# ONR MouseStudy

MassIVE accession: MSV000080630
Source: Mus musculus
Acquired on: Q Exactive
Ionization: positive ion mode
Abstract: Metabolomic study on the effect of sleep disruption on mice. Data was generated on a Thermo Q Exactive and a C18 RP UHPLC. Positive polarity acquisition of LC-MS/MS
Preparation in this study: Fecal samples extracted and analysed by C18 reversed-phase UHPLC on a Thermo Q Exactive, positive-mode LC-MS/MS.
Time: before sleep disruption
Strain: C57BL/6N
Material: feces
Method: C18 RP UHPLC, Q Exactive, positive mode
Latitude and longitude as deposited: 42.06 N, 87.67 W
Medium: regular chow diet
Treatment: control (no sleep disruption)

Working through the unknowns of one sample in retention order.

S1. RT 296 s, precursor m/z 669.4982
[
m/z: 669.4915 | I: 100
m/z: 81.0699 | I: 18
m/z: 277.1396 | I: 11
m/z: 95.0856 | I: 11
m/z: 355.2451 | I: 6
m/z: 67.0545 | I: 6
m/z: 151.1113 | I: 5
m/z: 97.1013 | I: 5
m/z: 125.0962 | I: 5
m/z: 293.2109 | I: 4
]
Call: Low-mass fragments fit 97.1013 C7H13+, 95.0856 C7H11+, 81.0699 C6H9+, 67.0545 C5H7+. Formula: undetermined. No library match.

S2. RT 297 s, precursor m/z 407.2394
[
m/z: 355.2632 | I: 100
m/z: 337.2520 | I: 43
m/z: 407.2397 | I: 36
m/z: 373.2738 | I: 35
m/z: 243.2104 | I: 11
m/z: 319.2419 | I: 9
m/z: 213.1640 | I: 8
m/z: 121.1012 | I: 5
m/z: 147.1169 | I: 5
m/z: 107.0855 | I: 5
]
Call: Tentative composition C21H36NaO6+. A better scan would help confirm this. Some main peaks are unassigned, so the spectrum may be mixed.

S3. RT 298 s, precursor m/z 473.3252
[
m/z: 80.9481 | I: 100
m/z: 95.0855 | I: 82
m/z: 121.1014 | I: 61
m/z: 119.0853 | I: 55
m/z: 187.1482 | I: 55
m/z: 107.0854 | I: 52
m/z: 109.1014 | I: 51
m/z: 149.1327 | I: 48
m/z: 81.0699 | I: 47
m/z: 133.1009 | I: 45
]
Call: Tentative composition C29H45O5+.
Peak assignments: 81.0699 = C6H9+ | 95.0855 = C7H11+ | 107.0854 = C8H11+ | 109.1014 = C8H13+ | 119.0853 = C9H11+ | 121.1014 = C9H13+ | 133.1009 = C10H13+ | 149.1327 = C11H17+ | 187.1482 = C14H19+

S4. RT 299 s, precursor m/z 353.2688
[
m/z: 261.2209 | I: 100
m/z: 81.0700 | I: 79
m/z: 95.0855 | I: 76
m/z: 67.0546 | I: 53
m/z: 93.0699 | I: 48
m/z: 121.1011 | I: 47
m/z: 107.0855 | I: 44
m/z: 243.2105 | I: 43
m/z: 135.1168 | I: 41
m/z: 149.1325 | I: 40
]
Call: Tentatively the lipid MG 18:3 (C21H36O4, [M+H]+).
Peak assignments: 67.0546 = C5H7+ | 81.0700 = C6H9+ | 93.0699 = C7H9+ | 95.0855 = C7H11+ | 107.0855 = C8H11+ | 121.1011 = C9H13+ | 135.1168 = C10H15+ | 149.1325 = C11H17+ | 243.2105 = C18H27+ (C3H10O4 lost) | 261.2209 = C18H29O+ (C3H8O3 lost)

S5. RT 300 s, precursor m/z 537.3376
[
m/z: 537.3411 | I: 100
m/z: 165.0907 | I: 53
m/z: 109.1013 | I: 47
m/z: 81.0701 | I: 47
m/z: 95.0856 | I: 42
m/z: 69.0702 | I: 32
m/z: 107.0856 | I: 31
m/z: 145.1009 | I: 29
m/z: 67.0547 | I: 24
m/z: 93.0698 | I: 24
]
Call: Low-mass fragments fit 145.1009 C11H13+, 109.1013 C8H13+, 107.0856 C8H11+, 95.0856 C7H11+, 93.0698 C7H9+, 81.0701 C6H9+, 69.0702 C5H9+, 67.0547 C5H7+. Tentative formulas, best first: C25H49N2O10+, score 0.42; C37H45O3+, score 0.39; C29H49N2O5S+, score 0.11. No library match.

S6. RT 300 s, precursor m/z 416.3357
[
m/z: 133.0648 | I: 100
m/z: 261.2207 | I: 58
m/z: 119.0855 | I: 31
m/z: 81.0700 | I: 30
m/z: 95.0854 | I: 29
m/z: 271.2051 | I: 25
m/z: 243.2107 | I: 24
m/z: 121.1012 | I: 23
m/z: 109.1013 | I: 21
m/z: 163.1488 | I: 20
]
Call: Low-mass fragments fit 163.1488 C12H19+, 121.1012 C9H13+, 119.0855 C9H11+, 109.1013 C8H13+, 95.0854 C7H11+, 81.0700 C6H9+. Tentative formulas, best first: C23H46NO5+, score 0.26. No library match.

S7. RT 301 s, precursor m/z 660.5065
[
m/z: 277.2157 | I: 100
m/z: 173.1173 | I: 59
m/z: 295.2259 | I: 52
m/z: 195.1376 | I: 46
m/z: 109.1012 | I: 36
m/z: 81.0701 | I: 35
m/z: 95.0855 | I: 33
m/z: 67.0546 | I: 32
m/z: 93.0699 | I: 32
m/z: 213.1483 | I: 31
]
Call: Tentative composition C36H70NO9+. This ion alone may not settle the call.
Peak assignments: 67.0546 = C5H7+ | 81.0701 = C6H9+ | 93.0699 = C7H9+ | 95.0855 = C7H11+ | 109.1012 = C8H13+ | 173.1173 = C9H17O3+ | 195.1376 = C12H19O2+ | 213.1483 = C12H21O3+ | 277.2157 = C18H29O2+ | 295.2259 = C18H31O3+

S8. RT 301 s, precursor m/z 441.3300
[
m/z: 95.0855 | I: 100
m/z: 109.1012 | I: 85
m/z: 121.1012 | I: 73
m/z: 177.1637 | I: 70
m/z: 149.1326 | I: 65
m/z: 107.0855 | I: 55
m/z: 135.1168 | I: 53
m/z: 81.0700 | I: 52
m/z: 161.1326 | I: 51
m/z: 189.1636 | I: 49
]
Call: Low-mass fragments fit 161.1326 C12H17+, 149.1326 C11H17+, 135.1168 C10H15+, 121.1012 C9H13+, 109.1012 C8H13+, 107.0855 C8H11+, 95.0855 C7H11+, 81.0700 C6H9+. Tentative formulas, best first: C24H45N2O5+, score 0.11. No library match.

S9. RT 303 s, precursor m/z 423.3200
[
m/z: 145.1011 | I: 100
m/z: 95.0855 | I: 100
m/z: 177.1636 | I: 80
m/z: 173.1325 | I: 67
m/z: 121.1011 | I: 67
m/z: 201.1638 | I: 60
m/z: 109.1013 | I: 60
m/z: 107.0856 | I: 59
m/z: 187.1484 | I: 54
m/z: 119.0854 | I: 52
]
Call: Low-mass fragments fit 173.1325 C13H17+, 145.1011 C11H13+, 121.1011 C9H13+, 119.0854 C9H11+, 109.1013 C8H13+, 107.0856 C8H11+, 95.0855 C7H11+. Tentative formulas, best first: C24H43N2O4+, score 0.35. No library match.

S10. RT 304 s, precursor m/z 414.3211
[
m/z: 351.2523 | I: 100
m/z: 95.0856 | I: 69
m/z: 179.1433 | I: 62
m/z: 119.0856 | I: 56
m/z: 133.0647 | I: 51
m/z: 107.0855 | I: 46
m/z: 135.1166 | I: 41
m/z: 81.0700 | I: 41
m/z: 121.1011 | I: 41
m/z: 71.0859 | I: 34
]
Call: Likely formula C23H40O5 ([M+NH4]+, ion C23H44NO5+).
Peak assignments: 71.0859 = C5H11+ | 81.0700 = C6H9+ | 95.0856 = C7H11+ | 107.0855 = C8H11+ | 119.0856 = C9H11+ | 121.1011 = C9H13+ | 133.0647 = C9H9O+ | 135.1166 = C10H15+ | 179.1433 = C12H19O+ | 351.2523 = C21H35O4+ (C2H9NO lost)

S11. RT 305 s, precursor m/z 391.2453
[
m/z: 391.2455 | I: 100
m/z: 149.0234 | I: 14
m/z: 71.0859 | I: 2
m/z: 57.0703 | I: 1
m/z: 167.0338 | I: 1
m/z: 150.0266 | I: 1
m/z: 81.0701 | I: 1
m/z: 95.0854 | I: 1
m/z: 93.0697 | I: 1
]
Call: Tentative composition C23H35O5+. A better scan would help confirm this.
Peak assignments: 57.0703 = C4H9+ | 71.0859 = C5H11+ | 81.0701 = C6H9+ | 95.0854 = C7H11+ | 149.0234 = C8H5O3+ | 167.0338 = C8H7O4+ | 391.2455 = C23H35O5+ precursor

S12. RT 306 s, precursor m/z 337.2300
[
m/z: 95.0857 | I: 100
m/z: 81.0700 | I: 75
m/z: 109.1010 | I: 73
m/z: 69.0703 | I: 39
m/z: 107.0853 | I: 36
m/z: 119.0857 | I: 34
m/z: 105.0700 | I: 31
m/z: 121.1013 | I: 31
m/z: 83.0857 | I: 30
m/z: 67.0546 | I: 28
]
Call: Low-mass fragments fit 121.1013 C9H13+, 119.0857 C9H11+, 109.1010 C8H13+, 107.0853 C8H11+, 105.0700 C8H9+, 95.0857 C7H11+, 83.0857 C6H11+, 81.0700 C6H9+, 69.0703 C5H9+, 67.0546 C5H7+. Tentative formulas, best first: C19H33N2OS+, score 0.31. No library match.

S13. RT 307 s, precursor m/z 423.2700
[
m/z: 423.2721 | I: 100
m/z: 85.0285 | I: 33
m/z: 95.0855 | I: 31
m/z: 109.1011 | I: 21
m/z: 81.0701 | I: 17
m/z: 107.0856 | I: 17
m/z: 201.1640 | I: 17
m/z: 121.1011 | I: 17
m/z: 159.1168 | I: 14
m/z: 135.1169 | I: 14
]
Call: Low-mass fragments fit 159.1168 C12H15+, 135.1169 C10H15+, 121.1011 C9H13+, 109.1011 C8H13+, 107.0856 C8H11+, 95.0855 C7H11+, 85.0285 C4H5O2+, 81.0701 C6H9+. Tentative formulas, best first: C19H39N2O8+, score 0.17. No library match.

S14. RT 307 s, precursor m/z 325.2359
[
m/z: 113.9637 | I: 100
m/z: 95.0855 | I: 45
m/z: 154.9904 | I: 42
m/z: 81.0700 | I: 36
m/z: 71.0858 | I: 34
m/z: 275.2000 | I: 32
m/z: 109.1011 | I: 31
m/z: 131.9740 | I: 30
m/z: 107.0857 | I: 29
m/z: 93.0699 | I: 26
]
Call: Ion formula C19H33O4+; adduct and structure open.
Peak assignments: 71.0858 = C5H11+ | 81.0700 = C6H9+ | 93.0699 = C7H9+ | 95.0855 = C7H11+ | 107.0857 = C8H11+ | 109.1011 = C8H13+ | 275.2000 = C18H27O2+ (CH6O2 lost)

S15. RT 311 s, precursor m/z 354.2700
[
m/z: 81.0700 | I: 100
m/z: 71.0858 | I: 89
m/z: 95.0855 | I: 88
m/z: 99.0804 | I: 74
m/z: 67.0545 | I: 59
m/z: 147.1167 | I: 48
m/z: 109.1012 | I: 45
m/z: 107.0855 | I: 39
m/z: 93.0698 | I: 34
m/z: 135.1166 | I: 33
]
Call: Low-mass fragments fit 147.1167 C11H15+, 135.1166 C10H15+, 109.1012 C8H13+, 107.0855 C8H11+, 95.0855 C7H11+, 93.0698 C7H9+, 81.0700 C6H9+, 71.0858 C5H11+, 67.0545 C5H7+. Formula: undetermined. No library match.

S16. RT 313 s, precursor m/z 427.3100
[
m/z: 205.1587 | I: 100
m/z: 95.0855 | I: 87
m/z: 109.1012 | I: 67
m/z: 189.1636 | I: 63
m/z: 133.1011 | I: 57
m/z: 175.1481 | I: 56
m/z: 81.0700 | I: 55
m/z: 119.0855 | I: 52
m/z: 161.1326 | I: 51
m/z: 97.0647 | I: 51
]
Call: Low-mass fragments fit 161.1326 C12H17+, 133.1011 C10H13+, 119.0855 C9H11+, 109.1012 C8H13+, 95.0855 C7H11+, 81.0700 C6H9+. Formula: undetermined. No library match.

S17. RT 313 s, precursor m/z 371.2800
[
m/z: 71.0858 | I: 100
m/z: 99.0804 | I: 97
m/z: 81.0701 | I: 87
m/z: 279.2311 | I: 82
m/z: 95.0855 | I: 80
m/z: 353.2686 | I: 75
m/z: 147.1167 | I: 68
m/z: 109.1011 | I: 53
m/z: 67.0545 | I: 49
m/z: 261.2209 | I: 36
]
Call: Likely the lipid MG 18:2;O (C21H38O5, [M+H]+).
Peak assignments: 67.0545 = C5H7+ | 71.0858 = C5H11+ | 81.0701 = C6H9+ | 95.0855 = C7H11+ | 99.0804 = C6H11O+ | 109.1011 = C8H13+ | 147.1167 = C11H15+ | 261.2209 = C18H29O+ (C3H10O4 lost) | 279.2311 = C18H31O2+ (C3H8O3 lost) | 353.2686 = C21H37O4+ (H2O lost)

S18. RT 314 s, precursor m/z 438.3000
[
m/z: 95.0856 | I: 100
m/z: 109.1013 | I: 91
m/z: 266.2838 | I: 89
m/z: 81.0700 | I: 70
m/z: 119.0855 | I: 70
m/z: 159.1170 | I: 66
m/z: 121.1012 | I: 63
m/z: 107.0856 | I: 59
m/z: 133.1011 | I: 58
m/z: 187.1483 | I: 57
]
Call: Likely the lipid LPE O-16:1 (C21H44NO6P, [M+H]+). A better scan would help confirm this.
Peak assignments: 81.0700 = C6H9+ | 95.0856 = C7H11+ | 107.0856 = C8H11+ | 109.1013 = C8H13+ | 119.0855 = C9H11+ | 121.1012 = C9H13+ | 133.1011 = C10H13+ | 159.1170 = C12H15+ | 187.1483 = C14H19+ | 266.2838 = C18H36N+ (C3H9O6P lost)

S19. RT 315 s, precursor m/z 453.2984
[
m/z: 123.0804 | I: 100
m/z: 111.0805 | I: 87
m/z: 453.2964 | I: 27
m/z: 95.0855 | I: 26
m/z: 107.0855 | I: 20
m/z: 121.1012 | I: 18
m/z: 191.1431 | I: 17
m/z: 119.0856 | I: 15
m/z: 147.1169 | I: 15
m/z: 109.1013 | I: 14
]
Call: Likely formula C29H40O4 ([M+H]+, ion C29H41O4+).
Peak assignments: 95.0855 = C7H11+ | 107.0855 = C8H11+ | 109.1013 = C8H13+ | 111.0805 = C7H11O+ | 119.0856 = C9H11+ | 121.1012 = C9H13+ | 123.0804 = C8H11O+ | 147.1169 = C11H15+ | 191.1431 = C13H19O+ | 453.2964 = C29H41O4+ precursor

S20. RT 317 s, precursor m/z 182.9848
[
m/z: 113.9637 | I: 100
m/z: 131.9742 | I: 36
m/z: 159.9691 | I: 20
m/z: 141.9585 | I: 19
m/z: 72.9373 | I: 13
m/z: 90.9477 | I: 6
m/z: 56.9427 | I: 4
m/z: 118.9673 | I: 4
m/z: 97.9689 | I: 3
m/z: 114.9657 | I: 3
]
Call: Likely inorganic or metal-containing ion.

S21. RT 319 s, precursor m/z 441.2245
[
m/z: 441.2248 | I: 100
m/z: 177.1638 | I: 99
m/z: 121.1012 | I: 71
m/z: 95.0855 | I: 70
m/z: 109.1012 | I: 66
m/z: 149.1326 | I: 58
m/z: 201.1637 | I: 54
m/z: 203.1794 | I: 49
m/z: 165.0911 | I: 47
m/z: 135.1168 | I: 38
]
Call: Tentative composition C24H34NaO6+. This ion alone may not settle the call.
Peak assignments: 95.0855 = C7H11+ | 109.1012 = C8H13+ | 121.1012 = C9H13+ | 135.1168 = C10H15+ | 149.1326 = C11H17+ | 165.0911 = C10H13O2+ | 177.1638 = C13H21+ | 201.1637 = C15H21+ | 203.1794 = C15H23+ | 441.2248 = C24H34NaO6+ precursor

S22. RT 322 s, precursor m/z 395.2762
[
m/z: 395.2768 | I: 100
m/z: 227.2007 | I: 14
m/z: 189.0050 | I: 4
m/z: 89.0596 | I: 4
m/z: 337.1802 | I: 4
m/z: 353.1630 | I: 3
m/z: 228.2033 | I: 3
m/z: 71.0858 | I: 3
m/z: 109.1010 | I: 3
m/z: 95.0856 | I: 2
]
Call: Tentative composition C21H40NaO5+.
Peak assignments: 71.0858 = C5H11+ | 95.0856 = C7H11+ | 109.1010 = C8H13+ | 227.2007 = C14H27O2+ (C7H13NaO3 lost) | 395.2768 = C21H40NaO5+ precursor
Possible structures for C21H40O5 [M+Na]+ (probability): 2-[2-(2-prop-2-enoxyethoxy)ethoxy]ethyl dodecanoate, C=CCOCCOCCOCCOC(=O)CCCCCCCCCCC (33%) | not listed (67%)

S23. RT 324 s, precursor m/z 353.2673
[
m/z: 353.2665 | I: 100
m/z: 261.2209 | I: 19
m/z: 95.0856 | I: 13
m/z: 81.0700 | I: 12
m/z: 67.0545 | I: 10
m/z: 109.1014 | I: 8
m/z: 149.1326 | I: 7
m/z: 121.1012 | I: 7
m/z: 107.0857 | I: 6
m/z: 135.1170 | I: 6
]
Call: Tentatively the lipid MG 18:3 (C21H36O4, [M+H]+).
Peak assignments: 67.0545 = C5H7+ | 81.0700 = C6H9+ | 95.0856 = C7H11+ | 107.0857 = C8H11+ | 109.1014 = C8H13+ | 121.1012 = C9H13+ | 135.1170 = C10H15+ | 149.1326 = C11H17+ | 261.2209 = C18H29O+ (C3H8O3 lost) | 353.2665 = C21H37O4+ precursor

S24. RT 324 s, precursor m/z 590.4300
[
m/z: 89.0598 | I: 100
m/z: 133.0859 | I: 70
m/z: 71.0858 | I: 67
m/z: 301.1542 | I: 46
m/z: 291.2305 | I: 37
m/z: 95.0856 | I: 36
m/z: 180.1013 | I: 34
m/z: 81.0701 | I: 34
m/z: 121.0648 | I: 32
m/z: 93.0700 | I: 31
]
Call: Tentative composition C31H60NO9+. A better scan would help confirm this.
Peak assignments: 71.0858 = C5H11+ | 81.0701 = C6H9+ | 93.0700 = C7H9+ | 95.0856 = C7H11+ | 121.0648 = C8H9O+ | 180.1013 = C10H14NO2+ | 291.2305 = C19H31O2+

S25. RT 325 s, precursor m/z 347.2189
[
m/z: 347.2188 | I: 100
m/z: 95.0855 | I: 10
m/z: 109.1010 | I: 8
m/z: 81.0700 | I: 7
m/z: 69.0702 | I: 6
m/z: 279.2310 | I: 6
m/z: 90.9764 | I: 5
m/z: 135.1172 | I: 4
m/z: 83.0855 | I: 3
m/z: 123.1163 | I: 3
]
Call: Likely formula C19H32O4 ([M+Na]+, ion C19H32NaO4+).
Peak assignments: 69.0702 = C5H9+ | 81.0700 = C6H9+ | 83.0855 = C6H11+ | 95.0855 = C7H11+ | 109.1010 = C8H13+ | 123.1163 = C9H15+ | 135.1172 = C10H15+ | 347.2188 = C19H32NaO4+ precursor

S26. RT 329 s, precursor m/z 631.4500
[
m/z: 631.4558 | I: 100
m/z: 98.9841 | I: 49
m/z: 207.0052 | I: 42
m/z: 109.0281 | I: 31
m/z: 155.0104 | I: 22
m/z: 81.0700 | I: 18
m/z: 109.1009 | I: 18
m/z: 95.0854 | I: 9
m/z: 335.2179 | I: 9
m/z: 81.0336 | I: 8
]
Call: Tentative composition C36H64NaO7+. A better scan would help confirm this.
Peak assignments: 81.0336 = C5H5O+ | 81.0700 = C6H9+ | 95.0854 = C7H11+ | 109.0281 = C6H5O2+ | 109.1009 = C8H13+ | 335.2179 = C18H32NaO4+ | 631.4558 = C36H64NaO7+ precursor

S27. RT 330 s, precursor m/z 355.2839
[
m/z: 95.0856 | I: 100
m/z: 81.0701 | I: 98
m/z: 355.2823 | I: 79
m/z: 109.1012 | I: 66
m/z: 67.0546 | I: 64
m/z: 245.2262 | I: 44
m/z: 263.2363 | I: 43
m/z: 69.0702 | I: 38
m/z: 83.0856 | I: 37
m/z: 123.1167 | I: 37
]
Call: Likely formula C21H38O4 ([M+H]+, ion C21H39O4+).
Peak assignments: 67.0546 = C5H7+ | 69.0702 = C5H9+ | 81.0701 = C6H9+ | 83.0856 = C6H11+ | 95.0856 = C7H11+ | 109.1012 = C8H13+ | 123.1167 = C9H15+ | 245.2262 = C18H29+ (C3H10O4 lost) | 263.2363 = C18H31O+ (C3H8O3 lost) | 355.2823 = C21H39O4+ precursor

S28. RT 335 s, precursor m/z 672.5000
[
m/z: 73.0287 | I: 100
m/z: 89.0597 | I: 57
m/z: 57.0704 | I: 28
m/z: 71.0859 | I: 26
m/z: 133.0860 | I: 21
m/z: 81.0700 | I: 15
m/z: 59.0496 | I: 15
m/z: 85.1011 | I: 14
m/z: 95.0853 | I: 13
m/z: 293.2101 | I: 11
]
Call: Low-mass fragments fit 95.0853 C7H11+, 89.0597 C4H9O2+, 85.1011 C6H13+, 81.0700 C6H9+, 73.0287 C3H5O2+, 71.0859 C5H11+, 59.0496 C3H7O+, 57.0704 C4H9+. Formula: undetermined. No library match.

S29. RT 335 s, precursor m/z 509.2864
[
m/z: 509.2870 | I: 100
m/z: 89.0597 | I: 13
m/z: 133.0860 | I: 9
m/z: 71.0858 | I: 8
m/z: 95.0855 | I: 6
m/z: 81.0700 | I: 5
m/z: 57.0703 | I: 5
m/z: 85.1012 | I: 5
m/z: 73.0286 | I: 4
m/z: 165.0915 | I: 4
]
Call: Likely formula C29H42O6 ([M+Na]+, ion C29H42NaO6+). This ion alone may not settle the call.
Peak assignments: 57.0703 = C4H9+ | 71.0858 = C5H11+ | 73.0286 = C3H5O2+ | 81.0700 = C6H9+ | 85.1012 = C6H13+ | 95.0855 = C7H11+ | 165.0915 = C10H13O2+ | 509.2870 = C29H42NaO6+ precursor

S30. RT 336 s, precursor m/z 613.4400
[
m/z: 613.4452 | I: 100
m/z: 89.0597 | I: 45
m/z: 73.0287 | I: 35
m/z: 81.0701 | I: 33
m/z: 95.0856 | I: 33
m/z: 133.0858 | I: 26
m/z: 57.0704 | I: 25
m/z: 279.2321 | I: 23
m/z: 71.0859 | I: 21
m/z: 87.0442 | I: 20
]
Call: Tentative composition C36H62NaO6+. A better scan would help confirm this.
Peak assignments: 57.0704 = C4H9+ | 71.0859 = C5H11+ | 73.0287 = C3H5O2+ | 81.0701 = C6H9+ | 87.0442 = C4H7O2+ | 95.0856 = C7H11+ | 279.2321 = C18H31O2+ | 613.4452 = C36H62NaO6+ precursor

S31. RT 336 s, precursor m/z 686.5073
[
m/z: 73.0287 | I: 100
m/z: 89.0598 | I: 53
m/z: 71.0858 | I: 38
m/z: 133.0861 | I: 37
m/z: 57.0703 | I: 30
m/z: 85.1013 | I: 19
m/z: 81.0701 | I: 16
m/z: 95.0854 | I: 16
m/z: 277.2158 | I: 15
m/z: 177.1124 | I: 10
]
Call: Likely formula C34H68O12 ([M+NH4]+, ion C34H72NO12+). Likely class: Carboxylic acids and derivatives. A better scan would help confirm this.
Peak assignments: 57.0703 = C4H9+ | 71.0858 = C5H11+ | 73.0287 = C3H5O2+ | 81.0701 = C6H9+ | 85.1013 = C6H13+ | 89.0598 = C4H9O2+ | 95.0854 = C7H11+ | 133.0861 = C6H13O3+ | 177.1124 = C8H17O4+ | 277.2158 = C18H29O2+
Possible structures for C34H68O12 [M+NH4]+ (probability): CCCCCCCCCCCCCOCCOCCOCCOCCOCCOCCOCCOCCOCCOCCC(=O)O (14%) | CCCCCCCCCCCCCOCCOCCOCCOCCOCCOCCOCCOCCOCCOCCOC=O (in silico) (10%) | not listed (76%)

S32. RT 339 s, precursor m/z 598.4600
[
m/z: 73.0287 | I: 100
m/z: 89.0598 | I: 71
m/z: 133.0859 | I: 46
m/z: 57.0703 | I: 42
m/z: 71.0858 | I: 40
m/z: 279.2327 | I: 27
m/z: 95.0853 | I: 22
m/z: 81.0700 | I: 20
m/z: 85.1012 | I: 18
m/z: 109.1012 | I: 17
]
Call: Low-mass fragments fit 109.1012 C8H13+, 95.0853 C7H11+, 89.0598 C4H9O2+, 85.1012 C6H13+, 81.0700 C6H9+, 73.0287 C3H5O2+, 71.0858 C5H11+, 57.0703 C4H9+. Formula: undetermined. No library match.

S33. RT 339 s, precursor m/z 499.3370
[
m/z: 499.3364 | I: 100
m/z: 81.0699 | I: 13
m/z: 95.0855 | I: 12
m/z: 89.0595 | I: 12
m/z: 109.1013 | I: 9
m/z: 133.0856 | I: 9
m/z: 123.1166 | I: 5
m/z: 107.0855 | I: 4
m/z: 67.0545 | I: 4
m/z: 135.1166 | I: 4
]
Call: Low-mass fragments fit 135.1166 C10H15+, 123.1166 C9H15+, 109.1013 C8H13+, 107.0855 C8H11+, 95.0855 C7H11+, 89.0595 C4H9O2+, 81.0699 C6H9+, 67.0545 C5H7+. Tentative formulas, best first: C26H47N2O7+, score 0.14. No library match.

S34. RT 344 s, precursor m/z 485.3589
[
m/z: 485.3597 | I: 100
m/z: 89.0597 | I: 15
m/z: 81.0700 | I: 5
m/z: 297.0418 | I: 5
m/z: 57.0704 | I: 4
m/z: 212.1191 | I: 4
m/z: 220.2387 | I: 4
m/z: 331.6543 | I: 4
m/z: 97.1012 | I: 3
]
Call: Tentative composition C29H50NaO4+. This ion alone may not settle the call.
Peak assignments: 57.0704 = C4H9+ | 81.0700 = C6H9+ | 97.1012 = C7H13+ | 212.1191 = C15H16O+• | 485.3597 = C29H50NaO4+ precursor
